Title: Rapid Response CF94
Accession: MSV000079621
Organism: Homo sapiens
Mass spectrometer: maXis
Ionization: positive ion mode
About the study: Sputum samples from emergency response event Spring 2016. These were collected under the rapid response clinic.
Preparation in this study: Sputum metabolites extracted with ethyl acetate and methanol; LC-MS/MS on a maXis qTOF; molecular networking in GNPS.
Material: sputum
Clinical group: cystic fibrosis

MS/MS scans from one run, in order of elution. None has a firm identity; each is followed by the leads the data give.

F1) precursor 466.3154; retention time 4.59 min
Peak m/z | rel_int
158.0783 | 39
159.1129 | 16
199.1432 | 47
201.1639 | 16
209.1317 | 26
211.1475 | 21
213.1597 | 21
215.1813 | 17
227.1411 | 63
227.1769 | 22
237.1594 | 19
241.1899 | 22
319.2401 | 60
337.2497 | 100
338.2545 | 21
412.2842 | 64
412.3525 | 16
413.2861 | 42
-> Likely glycocholic acid, CC(CCC(=O)NCC(=O)O)C1CCC2C3C(O)CC4CC(O)CCC4(C)C3CC(O)C12C (C26H43NO6, [M+H]+).

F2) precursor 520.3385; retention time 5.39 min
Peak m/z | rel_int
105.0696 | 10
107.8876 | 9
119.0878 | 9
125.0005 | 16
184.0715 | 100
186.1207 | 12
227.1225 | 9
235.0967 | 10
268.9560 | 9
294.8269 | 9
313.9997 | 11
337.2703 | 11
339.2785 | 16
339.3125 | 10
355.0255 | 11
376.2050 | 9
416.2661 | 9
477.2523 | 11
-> Best ion formula, uncertain: C26H51NO7P+.

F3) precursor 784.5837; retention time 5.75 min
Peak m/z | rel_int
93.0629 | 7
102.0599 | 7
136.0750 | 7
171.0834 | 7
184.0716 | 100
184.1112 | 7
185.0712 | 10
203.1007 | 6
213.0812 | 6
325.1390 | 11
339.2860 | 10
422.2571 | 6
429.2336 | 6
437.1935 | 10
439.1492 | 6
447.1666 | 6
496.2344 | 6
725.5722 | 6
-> Best ion formula, uncertain: C44H83NO8P+.

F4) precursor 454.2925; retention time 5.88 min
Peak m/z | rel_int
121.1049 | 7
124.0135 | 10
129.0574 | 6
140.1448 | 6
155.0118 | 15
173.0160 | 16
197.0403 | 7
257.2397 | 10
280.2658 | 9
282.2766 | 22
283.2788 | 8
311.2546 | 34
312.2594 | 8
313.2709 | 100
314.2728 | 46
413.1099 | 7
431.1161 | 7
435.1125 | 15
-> Composition C21H45NO7P+; not identified further.

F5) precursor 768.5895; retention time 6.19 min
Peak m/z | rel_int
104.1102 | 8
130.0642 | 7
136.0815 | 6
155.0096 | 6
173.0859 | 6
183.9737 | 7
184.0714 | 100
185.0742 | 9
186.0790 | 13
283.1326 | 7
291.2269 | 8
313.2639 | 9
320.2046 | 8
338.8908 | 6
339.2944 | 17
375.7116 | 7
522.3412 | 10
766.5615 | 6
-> Composition C44H83NO7P+; not identified further.

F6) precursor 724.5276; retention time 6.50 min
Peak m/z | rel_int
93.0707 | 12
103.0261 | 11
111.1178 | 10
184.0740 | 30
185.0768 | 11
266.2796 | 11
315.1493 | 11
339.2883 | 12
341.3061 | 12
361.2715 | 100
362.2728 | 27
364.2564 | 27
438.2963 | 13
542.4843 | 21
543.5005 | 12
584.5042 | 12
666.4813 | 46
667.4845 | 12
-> Best ion formula, uncertain: C41H75NO7P+.

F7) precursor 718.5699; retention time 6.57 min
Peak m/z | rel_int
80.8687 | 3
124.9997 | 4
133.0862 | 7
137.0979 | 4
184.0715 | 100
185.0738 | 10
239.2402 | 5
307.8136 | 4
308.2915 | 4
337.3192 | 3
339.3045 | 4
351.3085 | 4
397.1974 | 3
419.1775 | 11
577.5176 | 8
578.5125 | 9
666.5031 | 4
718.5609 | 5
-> Best ion formula, uncertain: C40H81NO7P+.

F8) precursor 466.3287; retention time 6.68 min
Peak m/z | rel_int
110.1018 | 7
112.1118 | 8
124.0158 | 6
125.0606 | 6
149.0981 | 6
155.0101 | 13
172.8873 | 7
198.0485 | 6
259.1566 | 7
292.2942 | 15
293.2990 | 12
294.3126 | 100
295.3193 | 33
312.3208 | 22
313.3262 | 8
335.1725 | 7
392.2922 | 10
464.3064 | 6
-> Composition C23H49NO6P+; not identified further.

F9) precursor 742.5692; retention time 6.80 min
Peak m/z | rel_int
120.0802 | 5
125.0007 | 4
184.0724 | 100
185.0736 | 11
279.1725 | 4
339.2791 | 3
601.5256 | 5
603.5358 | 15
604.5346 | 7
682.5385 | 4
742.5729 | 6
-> Likely formula C42H80NO7P ([M+H]+, ion C42H81NO7P+).
Peaks:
742.5729 C42H81NO7P+ (precursor)
603.5358 C39H71O4+
125.0007 C2H6O4P+
120.0802 C8H10N+

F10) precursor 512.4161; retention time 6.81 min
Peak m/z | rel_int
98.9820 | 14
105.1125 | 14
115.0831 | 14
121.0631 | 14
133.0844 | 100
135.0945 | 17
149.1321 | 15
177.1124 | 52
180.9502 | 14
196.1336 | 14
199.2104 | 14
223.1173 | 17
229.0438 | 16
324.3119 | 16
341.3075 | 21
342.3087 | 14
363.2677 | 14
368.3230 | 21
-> Likely formula C26H54O8 ([M+NH4]+, ion C26H58NO8+). Some main peaks are unassigned, so the spectrum may be mixed.

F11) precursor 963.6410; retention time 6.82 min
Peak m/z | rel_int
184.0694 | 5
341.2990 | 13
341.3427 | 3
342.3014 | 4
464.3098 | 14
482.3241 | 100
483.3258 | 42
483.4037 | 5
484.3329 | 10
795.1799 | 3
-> A weak lead: LPE 18:0, C23H48NO7P, [2M+H]+. Another ion of the same compound would help confirm this.
Peaks:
483.4037 C29H55O5+

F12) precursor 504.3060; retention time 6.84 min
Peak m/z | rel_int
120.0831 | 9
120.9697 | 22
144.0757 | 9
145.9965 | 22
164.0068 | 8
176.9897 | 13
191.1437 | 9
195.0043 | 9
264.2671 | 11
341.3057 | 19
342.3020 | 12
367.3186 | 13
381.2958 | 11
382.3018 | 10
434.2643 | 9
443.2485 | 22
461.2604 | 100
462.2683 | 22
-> Composition C23H48NNaO7P+; not identified further.

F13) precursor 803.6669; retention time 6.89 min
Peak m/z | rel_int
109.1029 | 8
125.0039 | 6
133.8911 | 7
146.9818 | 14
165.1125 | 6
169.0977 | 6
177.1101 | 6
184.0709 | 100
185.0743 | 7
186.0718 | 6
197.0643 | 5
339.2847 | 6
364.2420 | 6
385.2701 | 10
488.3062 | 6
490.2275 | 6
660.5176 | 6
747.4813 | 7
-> Best ion formula, uncertain: C45H92N2O7P+.

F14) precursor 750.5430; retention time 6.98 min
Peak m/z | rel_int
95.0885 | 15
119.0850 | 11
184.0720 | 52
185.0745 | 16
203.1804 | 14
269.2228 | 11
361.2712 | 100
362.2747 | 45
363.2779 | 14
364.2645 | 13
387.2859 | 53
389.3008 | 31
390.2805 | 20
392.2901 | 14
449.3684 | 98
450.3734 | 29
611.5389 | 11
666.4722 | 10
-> Composition C43H77NO7P+; not identified further.

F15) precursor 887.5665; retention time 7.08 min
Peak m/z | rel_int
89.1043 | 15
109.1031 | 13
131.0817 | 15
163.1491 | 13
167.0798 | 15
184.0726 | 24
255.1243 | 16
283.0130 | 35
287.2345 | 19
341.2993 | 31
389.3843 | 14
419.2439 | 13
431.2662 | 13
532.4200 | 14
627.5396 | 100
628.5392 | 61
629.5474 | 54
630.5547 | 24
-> Best ion formula, uncertain: C47H84O13P+.

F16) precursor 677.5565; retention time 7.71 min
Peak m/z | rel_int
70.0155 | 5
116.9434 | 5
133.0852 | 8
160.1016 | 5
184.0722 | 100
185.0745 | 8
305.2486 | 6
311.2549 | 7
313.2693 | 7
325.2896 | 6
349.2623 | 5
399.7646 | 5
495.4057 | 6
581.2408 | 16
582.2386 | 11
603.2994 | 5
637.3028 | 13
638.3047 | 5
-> Best ion formula, uncertain: C37H78N2O6P+.

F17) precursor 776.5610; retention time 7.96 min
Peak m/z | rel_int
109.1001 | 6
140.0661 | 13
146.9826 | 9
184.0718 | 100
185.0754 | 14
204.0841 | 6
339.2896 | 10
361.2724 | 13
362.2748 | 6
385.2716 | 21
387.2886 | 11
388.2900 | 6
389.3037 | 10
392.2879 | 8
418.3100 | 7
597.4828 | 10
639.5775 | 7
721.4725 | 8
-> Best ion formula, uncertain: C45H79NO7P+.

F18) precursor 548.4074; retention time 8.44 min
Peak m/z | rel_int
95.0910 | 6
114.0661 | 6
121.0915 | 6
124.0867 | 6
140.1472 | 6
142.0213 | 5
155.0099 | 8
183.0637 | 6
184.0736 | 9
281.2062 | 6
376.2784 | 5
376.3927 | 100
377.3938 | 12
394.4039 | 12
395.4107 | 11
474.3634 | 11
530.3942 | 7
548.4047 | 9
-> Likely the lipid LPE O-24:2 (C29H58NO6P, [M+H]+). This scan alone may not settle the call.
Peaks:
548.4047 C29H59NO6P+ (precursor)
394.4039 C26H52NO+
376.3927 C26H50N+
155.0099 C3H8O5P+

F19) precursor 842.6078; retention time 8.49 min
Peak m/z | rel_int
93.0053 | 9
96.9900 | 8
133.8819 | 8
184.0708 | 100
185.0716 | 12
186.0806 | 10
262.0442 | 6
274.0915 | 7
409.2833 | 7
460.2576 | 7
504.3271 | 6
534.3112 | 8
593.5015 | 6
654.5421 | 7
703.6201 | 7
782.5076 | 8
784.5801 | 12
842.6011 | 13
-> Best ion formula, uncertain: C50H85NO7P+.

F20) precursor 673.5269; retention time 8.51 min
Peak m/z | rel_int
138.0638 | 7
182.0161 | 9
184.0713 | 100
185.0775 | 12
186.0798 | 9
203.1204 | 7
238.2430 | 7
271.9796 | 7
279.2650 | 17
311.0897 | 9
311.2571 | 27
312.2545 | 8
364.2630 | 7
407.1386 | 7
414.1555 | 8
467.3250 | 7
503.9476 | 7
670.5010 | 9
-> Best ion formula, uncertain: C37H74N2O6P+.

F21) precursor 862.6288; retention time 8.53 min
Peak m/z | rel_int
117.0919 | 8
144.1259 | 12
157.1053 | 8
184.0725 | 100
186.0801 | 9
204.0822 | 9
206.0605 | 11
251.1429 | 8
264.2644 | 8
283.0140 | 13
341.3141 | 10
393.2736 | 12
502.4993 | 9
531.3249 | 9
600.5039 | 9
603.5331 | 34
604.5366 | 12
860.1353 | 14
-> Best ion formula, uncertain: C50H89NO8P+.
Peaks:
603.5331 C39H71O4+
531.3249 C31H48O5P+
502.4993 C34H64NO+
251.1429 C18H19O+
206.0605 C14H8NO+
117.0919 C6H13O2+

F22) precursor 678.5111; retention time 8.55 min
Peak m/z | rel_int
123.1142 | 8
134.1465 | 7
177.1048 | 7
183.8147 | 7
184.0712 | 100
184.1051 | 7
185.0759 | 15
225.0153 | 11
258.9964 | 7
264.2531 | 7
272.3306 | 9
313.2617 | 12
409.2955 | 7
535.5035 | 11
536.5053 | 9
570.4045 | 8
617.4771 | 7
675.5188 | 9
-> Best ion formula, uncertain: C36H73NO8P+.

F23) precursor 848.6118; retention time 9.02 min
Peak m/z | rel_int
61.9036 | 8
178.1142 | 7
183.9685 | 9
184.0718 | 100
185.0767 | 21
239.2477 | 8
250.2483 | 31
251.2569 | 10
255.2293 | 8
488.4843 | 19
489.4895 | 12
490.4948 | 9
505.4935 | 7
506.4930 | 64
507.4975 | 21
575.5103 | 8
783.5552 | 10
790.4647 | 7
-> Best ion formula, uncertain: C49H87NO8P+.

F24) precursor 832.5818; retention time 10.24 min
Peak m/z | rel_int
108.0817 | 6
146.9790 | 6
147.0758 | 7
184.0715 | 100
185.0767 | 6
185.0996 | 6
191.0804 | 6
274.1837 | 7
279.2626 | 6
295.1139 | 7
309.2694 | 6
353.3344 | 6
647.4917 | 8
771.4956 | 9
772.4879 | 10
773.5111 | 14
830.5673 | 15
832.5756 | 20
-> Best ion formula, uncertain: C48H83NO8P+.

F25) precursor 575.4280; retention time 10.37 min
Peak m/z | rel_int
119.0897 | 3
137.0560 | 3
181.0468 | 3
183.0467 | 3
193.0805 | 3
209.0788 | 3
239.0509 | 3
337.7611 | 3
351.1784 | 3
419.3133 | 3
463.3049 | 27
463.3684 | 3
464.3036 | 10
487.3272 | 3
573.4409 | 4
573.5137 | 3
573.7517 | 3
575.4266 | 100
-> Best ion formula, uncertain: C33H60NaO6+.
Peaks:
575.4266 C33H60NaO6+ (precursor)
463.3049 C25H44NaO6+
419.3133 C24H44NaO4+
351.1784 C17H28NaO6+
209.0788 C9H14NaO4+
181.0468 C7H10NaO4+
